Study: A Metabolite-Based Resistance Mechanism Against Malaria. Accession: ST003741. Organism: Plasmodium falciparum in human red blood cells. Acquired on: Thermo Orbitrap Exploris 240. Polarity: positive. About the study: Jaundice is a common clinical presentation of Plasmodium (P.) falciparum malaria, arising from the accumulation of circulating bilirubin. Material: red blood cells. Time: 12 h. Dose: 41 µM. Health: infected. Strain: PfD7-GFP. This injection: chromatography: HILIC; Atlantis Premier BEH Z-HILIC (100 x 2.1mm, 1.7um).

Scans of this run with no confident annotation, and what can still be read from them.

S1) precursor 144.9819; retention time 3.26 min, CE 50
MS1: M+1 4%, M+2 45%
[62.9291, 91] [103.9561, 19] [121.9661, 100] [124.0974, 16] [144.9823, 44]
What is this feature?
Reads as inorganic or metal-containing ion.

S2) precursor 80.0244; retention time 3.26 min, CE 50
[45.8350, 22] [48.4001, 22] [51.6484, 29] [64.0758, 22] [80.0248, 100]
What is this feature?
The ion is C2H7OS+. What was isolated is the M+1 isotope of that ion. The spectrum may be mixed.

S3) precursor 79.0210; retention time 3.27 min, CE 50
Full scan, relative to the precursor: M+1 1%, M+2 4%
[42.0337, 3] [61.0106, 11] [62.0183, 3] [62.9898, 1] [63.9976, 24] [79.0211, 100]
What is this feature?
[M+H]+ of C2H6OS, probably Dimethyl sulfoxide, C[S+](C)[O-].
Peak assignments: 79.0211 C2H7OS+ (precursor); 62.9898 CH3OS+ loss of CH4; 61.0106 C2H5S+ loss of H2O
Structure candidates for C2H6OS [M+H]+, most likely first: Dimethyl sulfoxide, C[S+](C)[O-] 0.90; not listed 0.10

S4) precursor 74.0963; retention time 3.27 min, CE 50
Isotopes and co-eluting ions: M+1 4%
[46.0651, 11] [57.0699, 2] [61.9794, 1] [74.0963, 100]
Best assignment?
The ion is C4H12N+. May be an in-source fragment.
Peak assignments: 74.0963 C4H12N+ (precursor); 57.0699 C4H9+ loss of NH3; 46.0651 C2H8N+ loss of C2H4

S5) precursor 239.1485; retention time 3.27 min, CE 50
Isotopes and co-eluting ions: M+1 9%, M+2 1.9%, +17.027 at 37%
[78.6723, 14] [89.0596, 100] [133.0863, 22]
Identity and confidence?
Tentatively pentaethylene glycol, OCCOCCOCCOCCOCCO (C10H22O6, [M+H]+). This scan alone may not settle the call.
Peak assignments: 133.0863 C6H13O3+; 89.0596 C4H9O2+
Structure candidates for C10H22O6 [M+H]+, most likely first: pentaethylene glycol, OCCOCCOCCOCCOCCO 0.63; not listed 0.37

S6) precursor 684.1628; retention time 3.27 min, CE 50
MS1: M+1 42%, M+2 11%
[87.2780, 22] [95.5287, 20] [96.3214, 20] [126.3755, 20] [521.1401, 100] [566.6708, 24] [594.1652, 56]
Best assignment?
Reads as siloxane background ion. This scan alone may not settle the call.

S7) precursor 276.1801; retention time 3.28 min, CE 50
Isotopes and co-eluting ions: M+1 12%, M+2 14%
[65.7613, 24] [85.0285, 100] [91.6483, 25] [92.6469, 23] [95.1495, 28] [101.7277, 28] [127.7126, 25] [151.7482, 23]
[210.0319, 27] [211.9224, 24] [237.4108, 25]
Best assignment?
Best ion formula, uncertain: C13H26NO5+. Much of the strong signal is not assigned to this ion.

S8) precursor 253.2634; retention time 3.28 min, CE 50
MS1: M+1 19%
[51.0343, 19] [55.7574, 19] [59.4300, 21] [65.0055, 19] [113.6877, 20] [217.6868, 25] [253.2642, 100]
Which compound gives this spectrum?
Best ion formula, uncertain: C16H33N2+. This scan alone may not settle the call. Much of the strong signal is not assigned to this ion.

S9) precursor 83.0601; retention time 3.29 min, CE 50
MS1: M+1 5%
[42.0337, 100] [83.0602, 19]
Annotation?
The ion is C4H7N2+. This scan alone may not settle the call.
Peak assignments: 83.0602 C4H7N2+ (precursor); 42.0337 C2H4N+ loss of C2H3N

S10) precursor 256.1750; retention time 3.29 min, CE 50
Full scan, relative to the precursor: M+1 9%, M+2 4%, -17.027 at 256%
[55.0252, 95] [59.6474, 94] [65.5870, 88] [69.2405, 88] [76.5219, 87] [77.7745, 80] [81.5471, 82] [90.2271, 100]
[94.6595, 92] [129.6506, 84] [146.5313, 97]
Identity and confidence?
The ion is C10H26NO6+. This ion alone may not settle the call. Much of the strong signal is not assigned to this ion.

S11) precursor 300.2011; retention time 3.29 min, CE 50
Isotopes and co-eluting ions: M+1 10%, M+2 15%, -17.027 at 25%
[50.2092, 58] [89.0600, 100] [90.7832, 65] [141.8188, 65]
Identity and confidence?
The ion is C12H30NO7+. This scan alone may not settle the call. Much of the strong signal is not assigned to this ion.

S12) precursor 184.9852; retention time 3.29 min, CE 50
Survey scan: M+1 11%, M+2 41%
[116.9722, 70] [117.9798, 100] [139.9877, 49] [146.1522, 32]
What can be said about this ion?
Reads as inorganic or metal-containing ion.

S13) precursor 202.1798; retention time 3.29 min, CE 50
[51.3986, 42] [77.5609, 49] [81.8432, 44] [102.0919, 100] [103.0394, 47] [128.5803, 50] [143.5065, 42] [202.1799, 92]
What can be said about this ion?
The ion is C11H24NO2+. This scan alone may not settle the call. Much of the strong signal is not assigned to this ion.

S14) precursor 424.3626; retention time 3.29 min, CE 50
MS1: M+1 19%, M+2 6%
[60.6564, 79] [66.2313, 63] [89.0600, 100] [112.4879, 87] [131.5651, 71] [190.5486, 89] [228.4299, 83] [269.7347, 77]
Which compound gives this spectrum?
Best ion formula, uncertain: C22H50NO6+. This scan alone may not settle the call. Much of the strong signal is not assigned to this ion.

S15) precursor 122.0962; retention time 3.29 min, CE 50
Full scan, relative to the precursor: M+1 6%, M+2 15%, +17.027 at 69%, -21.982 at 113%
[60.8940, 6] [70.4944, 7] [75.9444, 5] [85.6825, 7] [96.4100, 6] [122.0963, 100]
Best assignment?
The ion is C8H12N+. This scan alone may not settle the call.

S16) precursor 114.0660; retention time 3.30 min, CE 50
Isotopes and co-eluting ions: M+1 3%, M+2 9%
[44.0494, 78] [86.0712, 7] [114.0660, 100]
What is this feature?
[M+H]+ of C4H7N3O, probably Creatinine, CN1CC(=O)NC1=N.
Peak assignments: 114.0660 C4H8N3O+ (precursor); 86.0712 C3H8N3+ loss of CO; 44.0494 C2H6N+ loss of C2H2N2O
Structure candidates for C4H7N3O [M+H]+, most likely first: Creatinine, CN1CC(=O)NC1=N 0.85; not listed 0.15

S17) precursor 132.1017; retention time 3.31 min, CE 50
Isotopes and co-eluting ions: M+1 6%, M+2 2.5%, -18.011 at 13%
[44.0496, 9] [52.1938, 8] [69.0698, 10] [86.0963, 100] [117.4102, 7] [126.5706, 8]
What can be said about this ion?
Likely Leucine, CC(C)CC(N)C(=O)O or a close isomer (C6H13NO2, [M+H]+).
Peak assignments: 86.0963 C5H12N+ loss of CH2O2; 69.0698 C5H9+ loss of CH5NO2; 44.0496 C2H6N+ loss of C4H8O2
Structure candidates for C6H13NO2 [M+H]+, most likely first: Leucine, CC(C)CC(N)C(=O)O 0.82; not listed 0.18

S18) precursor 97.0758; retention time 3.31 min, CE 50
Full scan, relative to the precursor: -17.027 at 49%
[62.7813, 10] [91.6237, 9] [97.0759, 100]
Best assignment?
The ion is C5H9N2+. This scan alone may not settle the call.

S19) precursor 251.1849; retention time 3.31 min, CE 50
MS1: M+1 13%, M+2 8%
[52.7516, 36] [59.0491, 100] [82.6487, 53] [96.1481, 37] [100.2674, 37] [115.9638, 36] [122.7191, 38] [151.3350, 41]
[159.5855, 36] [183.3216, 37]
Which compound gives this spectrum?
The ion is C12H27O5+. This scan alone may not settle the call. Much of the strong signal is not assigned to this ion.

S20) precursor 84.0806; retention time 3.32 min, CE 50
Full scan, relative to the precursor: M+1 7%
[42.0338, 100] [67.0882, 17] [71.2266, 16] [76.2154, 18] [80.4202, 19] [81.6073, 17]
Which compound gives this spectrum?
The ion is C5H10N+. This scan alone may not settle the call.
Peak assignments: 42.0338 C2H4N+ loss of C3H6

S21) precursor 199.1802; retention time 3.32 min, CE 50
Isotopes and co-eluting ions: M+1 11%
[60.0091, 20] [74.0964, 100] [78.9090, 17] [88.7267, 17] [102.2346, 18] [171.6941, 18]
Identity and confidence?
Ion C11H23N2O+, likely [M+H]+ of C11H22N2O; structure open.
Peak assignments: 74.0964 C4H12N+

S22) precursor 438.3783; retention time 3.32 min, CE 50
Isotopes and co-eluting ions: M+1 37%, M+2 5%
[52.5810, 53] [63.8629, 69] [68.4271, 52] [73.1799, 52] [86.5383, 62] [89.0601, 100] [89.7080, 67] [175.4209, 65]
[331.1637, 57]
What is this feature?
Best ion formula, uncertain: C23H52NO6+. This scan alone may not settle the call. Much of the strong signal is not assigned to this ion.

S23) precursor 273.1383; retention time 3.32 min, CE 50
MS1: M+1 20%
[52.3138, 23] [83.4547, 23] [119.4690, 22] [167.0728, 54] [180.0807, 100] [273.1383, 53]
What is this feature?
Ion C19H17N2+, likely [M+H]+ of C19H16N2; structure open.
Peak assignments: 273.1383 C19H17N2+ (precursor); 180.0807 C13H10N+ loss of C6H7N; 167.0728 C12H9N+•
Structure candidates for C19H16N2 [M+H]+, most likely first: 9-(2-pyridin-2-ylethyl)carbazole, c1ccc(CCn2c3ccccc3c3ccccc32)nc1 0.30; 9-(2-pyridin-4-ylethyl)carbazole, c1ccc2c(c1)c1ccccc1n2CCc1ccncc1 0.18; 3-(carbazol-9-ylmethyl)aniline, Nc1cccc(Cn2c3ccccc3c3ccccc32)c1 0.05; not listed 0.47

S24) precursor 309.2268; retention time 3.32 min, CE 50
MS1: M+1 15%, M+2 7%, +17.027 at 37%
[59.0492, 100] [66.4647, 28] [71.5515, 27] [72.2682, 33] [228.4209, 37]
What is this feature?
The ion is C15H33O6+. This scan alone may not settle the call. Much of the strong signal is not assigned to this ion.

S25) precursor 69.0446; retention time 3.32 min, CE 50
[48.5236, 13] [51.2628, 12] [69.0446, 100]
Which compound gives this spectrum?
Best ion formula, uncertain: C3H5N2+. May be an in-source fragment. The spectrum may be mixed.
